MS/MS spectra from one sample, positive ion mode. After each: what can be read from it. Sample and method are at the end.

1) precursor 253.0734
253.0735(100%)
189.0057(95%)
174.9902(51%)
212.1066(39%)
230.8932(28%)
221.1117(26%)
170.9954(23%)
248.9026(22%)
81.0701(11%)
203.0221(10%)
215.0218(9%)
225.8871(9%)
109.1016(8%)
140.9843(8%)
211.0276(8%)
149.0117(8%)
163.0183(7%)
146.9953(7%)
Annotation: Best ion formula, uncertain: C16H10N2Na+. Another ion of the same compound would help confirm this. Much of the strong signal is not assigned to this ion. RT = 5.6 min

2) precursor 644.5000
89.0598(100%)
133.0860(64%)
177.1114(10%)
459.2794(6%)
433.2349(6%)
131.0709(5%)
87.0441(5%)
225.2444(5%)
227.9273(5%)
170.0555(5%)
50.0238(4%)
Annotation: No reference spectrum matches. Formula: undetermined. Fragments with one fitting formula: 133.0860 C6H13O3+, 131.0709 C6H11O3+, 89.0598 C4H9O2+, 87.0441 C4H7O2+. Often a marker: 133.0860 (polyethylene glycol unit), 89.0598 (polyethylene glycol unit); isomers are possible. RT = 6.9 min

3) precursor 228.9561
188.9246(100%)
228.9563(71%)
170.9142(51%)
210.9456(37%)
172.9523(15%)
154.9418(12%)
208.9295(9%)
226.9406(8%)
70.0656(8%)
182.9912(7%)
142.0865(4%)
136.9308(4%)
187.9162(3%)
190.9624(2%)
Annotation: Likely inorganic or metal-containing ion. Confidence 0.80. RT = 0.3 min

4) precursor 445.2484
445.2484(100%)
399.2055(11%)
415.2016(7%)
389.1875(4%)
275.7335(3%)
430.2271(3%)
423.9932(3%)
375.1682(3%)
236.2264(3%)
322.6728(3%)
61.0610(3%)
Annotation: Best ion formula, uncertain: C28H33N2O3+. RT = 6.0 min

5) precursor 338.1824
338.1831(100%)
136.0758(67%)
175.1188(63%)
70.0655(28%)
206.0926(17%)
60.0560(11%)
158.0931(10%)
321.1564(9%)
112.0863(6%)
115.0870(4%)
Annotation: Likely Kyotorphin, N=C(N)NCCCC(NC(=O)C(N)Cc1ccc(O)cc1)C(=O)O or a close isomer (C15H23N5O4, [M+H]+). Likely class: Carboxylic acids and derivatives. Confidence 0.81. RT = 0.3 min.
Chance of each structure for C15H23N5O4 [M+H]+: Kyotorphin, N=C(N)NCCCC(NC(=O)C(N)Cc1ccc(O)cc1)C(=O)O, p=81%; not listed, p=19%
Peak formulas, by exact mass: m/z 70.0655 C4H8N+; m/z 112.0863 C5H10N3+; m/z 115.0870 C5H11N2O+; m/z 136.0758 C8H10NO+; m/z 158.0931 C6H12N3O2+; m/z 175.1188 C6H15N4O2+; m/z 206.0926 C10H12N3O2+; m/z 321.1564 C15H21N4O4+ loss of NH3; m/z 338.1831 precursor

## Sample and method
Organism or sample type: Mus musculus
MS platform: Q Exactive
Study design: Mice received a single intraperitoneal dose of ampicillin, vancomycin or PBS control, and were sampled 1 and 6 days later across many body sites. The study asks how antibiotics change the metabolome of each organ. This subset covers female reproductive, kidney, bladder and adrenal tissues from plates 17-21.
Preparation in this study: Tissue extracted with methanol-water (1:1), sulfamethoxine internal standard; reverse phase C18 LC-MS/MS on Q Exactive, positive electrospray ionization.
Material: ovary
Extract: methanol-water (1:1)
Sex: female
Method: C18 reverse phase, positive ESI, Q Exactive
Project: ABX 3D Mouse Plates 17-21
